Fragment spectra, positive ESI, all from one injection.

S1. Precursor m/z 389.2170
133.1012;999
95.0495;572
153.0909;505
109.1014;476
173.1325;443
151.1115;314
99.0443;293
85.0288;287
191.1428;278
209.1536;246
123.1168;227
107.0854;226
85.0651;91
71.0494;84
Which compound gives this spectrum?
By mass alone: 173.1325 C13H17+, 123.1168 C9H15+, 109.1014 C8H13+, 107.0854 C8H11+, 99.0443 C5H7O2+, 95.0495 C6H7O+, 85.0651 C5H9O+, 85.0288 C4H5O2+, 71.0494 C4H7O+. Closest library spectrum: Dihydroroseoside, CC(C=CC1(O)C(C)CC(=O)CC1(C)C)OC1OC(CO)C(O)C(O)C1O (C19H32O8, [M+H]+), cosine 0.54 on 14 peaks; too weak to name it. Retention time: 88 s.

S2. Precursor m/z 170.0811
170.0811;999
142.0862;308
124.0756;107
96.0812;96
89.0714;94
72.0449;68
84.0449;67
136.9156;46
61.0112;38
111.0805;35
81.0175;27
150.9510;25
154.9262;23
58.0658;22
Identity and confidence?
By mass alone: 142.0862 C7H12NO2+, 124.0756 C7H10NO+, 111.0805 C7H11O+, 96.0812 C6H10N+, 89.0714 C3H9N2O+, 84.0449 C4H6NO+, 72.0449 C3H6NO+, 58.0658 C3H8N+. Retention time: 60 s.

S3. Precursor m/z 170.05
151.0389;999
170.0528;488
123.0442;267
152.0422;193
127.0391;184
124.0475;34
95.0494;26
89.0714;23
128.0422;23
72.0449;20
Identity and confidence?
No confident match or formula. Retention time: 85 s.

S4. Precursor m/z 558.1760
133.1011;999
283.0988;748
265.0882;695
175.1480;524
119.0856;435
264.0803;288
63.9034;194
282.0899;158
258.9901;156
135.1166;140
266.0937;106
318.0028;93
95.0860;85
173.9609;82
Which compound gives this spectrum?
By mass alone: 119.0856 C9H11+, 95.0860 C7H11+. Retention time: 130 s.

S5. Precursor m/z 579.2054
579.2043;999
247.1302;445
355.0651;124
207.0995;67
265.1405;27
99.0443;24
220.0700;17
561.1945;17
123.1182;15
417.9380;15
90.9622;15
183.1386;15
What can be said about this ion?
By mass alone: 99.0443 C5H7O2+. Retention time: 111 s.

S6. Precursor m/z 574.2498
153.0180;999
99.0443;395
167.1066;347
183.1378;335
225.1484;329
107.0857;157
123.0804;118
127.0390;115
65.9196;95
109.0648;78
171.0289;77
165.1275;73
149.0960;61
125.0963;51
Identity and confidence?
By mass alone: 165.1275 C11H17O+, 149.0960 C10H13O+, 127.0390 C6H7O3+, 125.0963 C8H13O+, 123.0804 C8H11O+, 109.0648 C7H9O+, 107.0857 C8H11+, 99.0443 C5H7O2+. Retention time: 111 s.

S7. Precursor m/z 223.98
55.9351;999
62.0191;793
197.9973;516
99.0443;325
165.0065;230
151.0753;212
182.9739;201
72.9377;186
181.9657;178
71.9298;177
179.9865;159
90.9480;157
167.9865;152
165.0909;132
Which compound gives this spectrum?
Reads as inorganic or metal-containing ion. This scan alone may not settle the call. Retention time: 100 s.

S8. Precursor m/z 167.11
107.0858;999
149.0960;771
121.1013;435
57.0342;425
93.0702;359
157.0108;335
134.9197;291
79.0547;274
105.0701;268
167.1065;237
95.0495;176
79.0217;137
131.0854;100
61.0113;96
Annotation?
Not annotated. Retention time: 88 s.

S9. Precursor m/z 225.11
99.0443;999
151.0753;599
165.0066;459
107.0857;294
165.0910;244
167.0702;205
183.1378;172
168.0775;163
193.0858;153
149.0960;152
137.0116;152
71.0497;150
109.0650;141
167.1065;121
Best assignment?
By mass alone: 99.0443 C5H7O2+, 71.0497 C4H7O+. Retention time: 100 s.

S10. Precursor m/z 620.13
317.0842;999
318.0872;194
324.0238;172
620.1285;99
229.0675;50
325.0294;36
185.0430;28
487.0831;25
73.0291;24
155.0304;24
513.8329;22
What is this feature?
[M+Na]+ of C26H28O16; a weak lead is Quercetin 3-sambubioside, O=c1c(OC2OC(CO)C(O)C(O)C2OC2OCC(O)C(O)C2O)c(-c2ccc(O)c(O)c2)oc2cc(O)cc(O)c12 or something close to it. Class: Flavonoids. The selected precursor is its M+1 isotope peak. Retention time: 107 s.

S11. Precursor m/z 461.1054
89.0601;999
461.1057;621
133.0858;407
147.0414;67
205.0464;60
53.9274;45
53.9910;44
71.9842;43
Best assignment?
By mass alone: 89.0601 C4H9O2+. Retention time: 103 s.

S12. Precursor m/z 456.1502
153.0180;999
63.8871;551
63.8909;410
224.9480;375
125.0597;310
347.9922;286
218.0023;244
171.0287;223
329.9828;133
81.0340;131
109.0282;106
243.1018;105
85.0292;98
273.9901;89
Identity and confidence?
By mass alone: 125.0597 C7H9O2+, 85.0292 C4H5O2+, 81.0340 C5H5O+. Retention time: 104 s.

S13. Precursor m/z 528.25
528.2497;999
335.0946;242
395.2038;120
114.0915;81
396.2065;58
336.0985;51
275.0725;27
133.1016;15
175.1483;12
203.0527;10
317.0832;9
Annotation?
Likely formula C24H40O11 ([M+Na]+, ion C24H40NaO11+). The selected precursor is its M+1 isotope peak. Retention time: 129 s.

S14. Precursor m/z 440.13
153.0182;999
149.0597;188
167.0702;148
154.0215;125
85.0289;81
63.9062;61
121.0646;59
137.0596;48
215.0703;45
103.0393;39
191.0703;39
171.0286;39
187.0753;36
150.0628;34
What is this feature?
By mass alone: 85.0289 C4H5O2+. Retention time: 104 s.

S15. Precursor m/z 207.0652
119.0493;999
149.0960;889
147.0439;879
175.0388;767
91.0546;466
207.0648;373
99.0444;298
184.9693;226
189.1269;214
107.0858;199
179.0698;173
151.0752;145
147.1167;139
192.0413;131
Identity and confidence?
By mass alone: 99.0444 C5H7O2+, 91.0546 C7H7+. Retention time: 124 s.

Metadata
Organism: Euphorbiaceae
Acquired on: Q-Exactive Plus
Preparation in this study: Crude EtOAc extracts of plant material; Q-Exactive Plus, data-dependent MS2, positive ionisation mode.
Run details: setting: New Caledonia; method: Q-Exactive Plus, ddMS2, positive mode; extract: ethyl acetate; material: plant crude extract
Study: New Caledonian Euphorbiaceae part1
Tags: euphorbiaceae, new-caledonia
Accession: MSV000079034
